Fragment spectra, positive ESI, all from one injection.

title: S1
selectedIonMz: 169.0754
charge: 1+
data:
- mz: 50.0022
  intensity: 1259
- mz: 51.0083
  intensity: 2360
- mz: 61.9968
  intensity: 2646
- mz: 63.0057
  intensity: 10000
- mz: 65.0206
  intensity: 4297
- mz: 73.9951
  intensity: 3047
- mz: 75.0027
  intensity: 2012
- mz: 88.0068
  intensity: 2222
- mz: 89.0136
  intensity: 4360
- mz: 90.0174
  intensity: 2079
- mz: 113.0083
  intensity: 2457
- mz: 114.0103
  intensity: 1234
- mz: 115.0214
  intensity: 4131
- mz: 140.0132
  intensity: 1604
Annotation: Composition C11H9N2+; not identified further. This scan alone may not settle the call. Much of the strong signal is not assigned to this ion. Retention 1.1 min.

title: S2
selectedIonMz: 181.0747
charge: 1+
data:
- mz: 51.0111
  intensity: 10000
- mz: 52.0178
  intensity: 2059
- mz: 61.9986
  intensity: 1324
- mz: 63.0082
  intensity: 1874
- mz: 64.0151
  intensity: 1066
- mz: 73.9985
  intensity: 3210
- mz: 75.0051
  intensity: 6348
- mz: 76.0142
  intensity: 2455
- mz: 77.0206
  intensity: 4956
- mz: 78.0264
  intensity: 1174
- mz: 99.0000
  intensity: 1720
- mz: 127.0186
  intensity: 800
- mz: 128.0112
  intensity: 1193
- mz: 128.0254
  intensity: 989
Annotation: Composition C12H9N2+; not identified further. This scan alone may not settle the call. Much of the strong signal is not assigned to this ion. Retention 1.1 min.

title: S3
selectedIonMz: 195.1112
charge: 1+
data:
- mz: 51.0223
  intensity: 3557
  ann: "C4H3+ (C6H12N2O2 lost)"
- mz: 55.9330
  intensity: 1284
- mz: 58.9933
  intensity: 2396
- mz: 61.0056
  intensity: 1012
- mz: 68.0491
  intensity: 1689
  ann: "C4H6N+ (C6H9NO2 lost)"
- mz: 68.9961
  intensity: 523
  ann: "C3HO2+ (C7H14N2 lost)"
- mz: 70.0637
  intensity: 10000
  ann: "C4H8N+ (C6H7NO2 lost)"
- mz: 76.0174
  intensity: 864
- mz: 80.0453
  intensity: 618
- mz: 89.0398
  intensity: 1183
  ann: "C7H5+ (C3H10N2O2 lost)"
- mz: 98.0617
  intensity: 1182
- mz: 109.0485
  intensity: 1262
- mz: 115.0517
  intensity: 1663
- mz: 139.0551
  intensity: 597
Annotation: [M+H]+ of C10H14N2O2; a weak lead is O=C1C2CCCN2C(=O)C2CCCN12 or something close to it. This scan alone may not settle the call. Retention 0.9 min.
Chance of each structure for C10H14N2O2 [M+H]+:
O=C1C2CCCN2C(=O)C2CCCN12, p=0.56
C=CCC1NC(=O)C2CCCN2C1=O, p=0.04
something else, p=0.40

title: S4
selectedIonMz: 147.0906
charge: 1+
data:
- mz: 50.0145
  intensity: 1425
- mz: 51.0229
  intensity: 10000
  ann: "C4H3+ (C5H8N2 lost)"
- mz: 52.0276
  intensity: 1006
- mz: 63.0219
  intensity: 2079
  ann: "C5H3+ (C4H8N2 lost)"
- mz: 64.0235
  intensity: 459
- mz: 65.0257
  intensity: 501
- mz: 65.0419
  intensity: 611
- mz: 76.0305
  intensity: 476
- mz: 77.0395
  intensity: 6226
  ann: "C6H5+ phenyl"
- mz: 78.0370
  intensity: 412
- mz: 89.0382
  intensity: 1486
  ann: "C7H5+ (C2H6N2 lost)"
- mz: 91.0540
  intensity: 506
  ann: "C7H7+ (C2H4N2 lost)"
- mz: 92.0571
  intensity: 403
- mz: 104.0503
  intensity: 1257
  ann: "C7H6N+ (C2H5N lost)"
Annotation: Likely Dimethylbenzimidazole, Cc1cc2nc[nH]c2cc1C (C9H10N2, [M+H]+). Retention 1.0 min.
Chance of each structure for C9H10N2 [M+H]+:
Dimethylbenzimidazole, Cc1cc2nc[nH]c2cc1C, p=0.72
something else, p=0.28

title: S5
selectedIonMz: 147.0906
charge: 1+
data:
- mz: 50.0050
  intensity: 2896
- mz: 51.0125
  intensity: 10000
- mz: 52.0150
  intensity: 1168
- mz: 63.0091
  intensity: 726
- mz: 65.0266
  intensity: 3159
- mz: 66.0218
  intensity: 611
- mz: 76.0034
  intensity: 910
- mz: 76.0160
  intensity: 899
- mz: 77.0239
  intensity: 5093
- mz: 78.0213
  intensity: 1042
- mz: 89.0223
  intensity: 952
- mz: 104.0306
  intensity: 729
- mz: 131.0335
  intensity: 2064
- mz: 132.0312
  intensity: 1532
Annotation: Best ion formula, uncertain: C9H11N2+. Another ion of the same compound would help confirm this. Much of the strong signal is not assigned to this ion. Retention 1.0 min.

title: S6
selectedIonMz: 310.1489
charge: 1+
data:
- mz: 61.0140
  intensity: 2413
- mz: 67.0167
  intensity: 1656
  ann: "C4H3O+"
- mz: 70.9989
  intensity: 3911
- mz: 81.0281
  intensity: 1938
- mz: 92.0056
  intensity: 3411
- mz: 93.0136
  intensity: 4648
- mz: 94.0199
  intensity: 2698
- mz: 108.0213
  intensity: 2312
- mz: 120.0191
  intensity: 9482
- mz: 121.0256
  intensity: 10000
  ann: "C2H5N2O4+ (C11H15N3 lost)"
- mz: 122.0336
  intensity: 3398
  ann: "C5H4N3O+ (C8H16N2O3 lost)"
- mz: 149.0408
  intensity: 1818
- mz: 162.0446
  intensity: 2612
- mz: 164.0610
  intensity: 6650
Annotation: C13H20N5O4+; most likely C13H19N5O4 as [M+H]+. No structure assigned. Class: Purine nucleosides. This scan alone may not settle the call. Retention 1.0 min.
Chance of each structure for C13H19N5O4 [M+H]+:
COC1C(CO)OC(n2cnc3c(N(C)C)ncnc32)C1O, p=0.12
COC1C(O)C(CO)OC1n1cnc2c(N(C)C)ncnc21, p=0.04
COCC1OC(n2cnc3c(N(C)C)ncnc32)C(O)C1O (in silico), p=0.04
something else, p=0.80

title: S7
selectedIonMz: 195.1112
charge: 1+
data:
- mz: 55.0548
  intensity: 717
  ann: "C4H7+ (C6H8N2O2 lost)"
- mz: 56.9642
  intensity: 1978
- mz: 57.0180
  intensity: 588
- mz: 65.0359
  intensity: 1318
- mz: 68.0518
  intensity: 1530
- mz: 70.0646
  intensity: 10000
  ann: "C4H8N+ (C6H7NO2 lost)"
- mz: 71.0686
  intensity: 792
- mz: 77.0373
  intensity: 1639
  ann: "C6H5+ (C4H10N2O2 lost)"
- mz: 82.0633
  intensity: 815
  ann: "C5H8N+ (C5H7NO2 lost)"
- mz: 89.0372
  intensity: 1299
  ann: "C7H5+ (C3H10N2O2 lost)"
- mz: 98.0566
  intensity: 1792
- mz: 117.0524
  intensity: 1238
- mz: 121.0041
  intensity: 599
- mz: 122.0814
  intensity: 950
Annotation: [M+H]+ of C10H14N2O2; a weak lead is O=C1C2CCCN2C(=O)C2CCCN12 or something close to it. This scan alone may not settle the call. Retention 0.9 min.
Chance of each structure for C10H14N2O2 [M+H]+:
O=C1C2CCCN2C(=O)C2CCCN12, p=0.57
C=CCC1NC(=O)C2CCCN2C1=O, p=0.04
something else, p=0.39

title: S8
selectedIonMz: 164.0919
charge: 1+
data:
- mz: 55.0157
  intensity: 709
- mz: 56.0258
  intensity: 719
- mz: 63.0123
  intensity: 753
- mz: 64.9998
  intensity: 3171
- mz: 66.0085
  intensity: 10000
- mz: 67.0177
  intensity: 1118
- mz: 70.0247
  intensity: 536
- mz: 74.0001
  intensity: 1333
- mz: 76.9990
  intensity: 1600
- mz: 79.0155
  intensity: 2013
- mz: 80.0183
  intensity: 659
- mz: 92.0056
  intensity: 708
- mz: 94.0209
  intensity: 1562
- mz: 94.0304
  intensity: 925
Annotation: C7H10N5+; most likely C7H9N5 as [M+H]+. No structure assigned. Retention 1.0 min.
Chance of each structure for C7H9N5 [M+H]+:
6-dimethylaminopurine, CN(C)c1ncnc2nc[nH]c12, p=0.11
N-ethyl-7H-purin-6-amine, CCNc1ncnc2nc[nH]c12, p=0.03
something else, p=0.86

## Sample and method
Organism or sample type: Antarctic bacteria
Mass spectrometer: Agilent QTOF
Preparation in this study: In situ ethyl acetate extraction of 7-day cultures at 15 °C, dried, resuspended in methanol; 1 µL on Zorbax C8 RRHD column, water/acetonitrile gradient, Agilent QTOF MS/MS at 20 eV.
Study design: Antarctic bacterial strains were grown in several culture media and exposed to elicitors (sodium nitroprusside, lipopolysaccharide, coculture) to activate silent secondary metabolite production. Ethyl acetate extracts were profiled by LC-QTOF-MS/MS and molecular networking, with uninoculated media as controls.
Medium: IMA
Dataset: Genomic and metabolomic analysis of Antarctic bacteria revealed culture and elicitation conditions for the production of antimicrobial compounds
